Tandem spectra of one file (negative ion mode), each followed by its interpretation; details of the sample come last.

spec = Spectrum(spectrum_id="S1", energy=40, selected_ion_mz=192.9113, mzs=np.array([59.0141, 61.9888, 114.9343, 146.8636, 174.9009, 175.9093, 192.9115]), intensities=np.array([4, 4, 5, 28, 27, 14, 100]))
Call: Likely inorganic or metal-containing ion. Elutes at 9.0 min.

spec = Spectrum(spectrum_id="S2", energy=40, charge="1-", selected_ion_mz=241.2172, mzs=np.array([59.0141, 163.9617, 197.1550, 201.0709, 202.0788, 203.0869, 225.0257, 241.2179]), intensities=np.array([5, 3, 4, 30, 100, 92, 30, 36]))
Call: Composition C15H29O2-; not identified further. Some main peaks are unassigned, so the spectrum may be mixed. The spectrum may be mixed. Elutes at 9.0 min.

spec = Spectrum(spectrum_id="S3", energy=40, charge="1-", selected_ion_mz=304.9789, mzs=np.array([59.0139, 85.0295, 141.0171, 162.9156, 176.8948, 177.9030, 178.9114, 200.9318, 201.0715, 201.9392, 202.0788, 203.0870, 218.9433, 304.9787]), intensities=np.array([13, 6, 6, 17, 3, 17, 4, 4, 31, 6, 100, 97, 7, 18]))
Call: Unknown. Elutes at 9.0 min.

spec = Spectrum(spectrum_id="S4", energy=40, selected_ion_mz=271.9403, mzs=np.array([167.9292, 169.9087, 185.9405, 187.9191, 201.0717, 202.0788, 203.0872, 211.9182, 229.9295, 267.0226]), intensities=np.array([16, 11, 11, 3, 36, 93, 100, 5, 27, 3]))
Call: Precursor loses C2H2O to 229.9295, C3H2O3 to 185.9405. Elutes at 9.0 min.

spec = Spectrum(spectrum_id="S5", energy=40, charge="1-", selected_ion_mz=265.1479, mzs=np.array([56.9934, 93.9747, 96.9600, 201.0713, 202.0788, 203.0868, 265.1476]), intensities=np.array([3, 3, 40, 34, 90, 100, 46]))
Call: Composition C12H25O4S-; not identified further. Some main peaks are unassigned, so the spectrum may be mixed. Elutes at 9.0 min.

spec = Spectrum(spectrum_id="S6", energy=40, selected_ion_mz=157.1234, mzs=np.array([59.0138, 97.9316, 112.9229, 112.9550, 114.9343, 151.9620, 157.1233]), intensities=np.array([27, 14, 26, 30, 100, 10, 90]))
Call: Ion C9H17O2-, likely [M-H]- of C9H18O2; structure open. The spectrum may be mixed. Elutes at 9.0 min.

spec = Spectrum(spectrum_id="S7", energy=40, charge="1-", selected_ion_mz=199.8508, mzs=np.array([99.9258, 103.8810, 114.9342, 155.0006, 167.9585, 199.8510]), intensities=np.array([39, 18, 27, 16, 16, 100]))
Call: Likely inorganic or metal-containing ion. Elutes at 9.0 min.

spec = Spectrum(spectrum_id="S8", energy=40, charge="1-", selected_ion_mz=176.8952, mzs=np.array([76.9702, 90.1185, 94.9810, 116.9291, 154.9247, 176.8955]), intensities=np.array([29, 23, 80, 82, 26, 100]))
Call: Likely inorganic or metal-containing ion. Elutes at 9.0 min.

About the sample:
Mass spectrometer: Thermo Orbitrap Exploris 120
Run type: pooled QC
This injection: material: Colon; chromatography: HILIC; Atlantis Premier BEH Z-HILIC Column (2.1 × 100 mm, 1.7 μm)
Title: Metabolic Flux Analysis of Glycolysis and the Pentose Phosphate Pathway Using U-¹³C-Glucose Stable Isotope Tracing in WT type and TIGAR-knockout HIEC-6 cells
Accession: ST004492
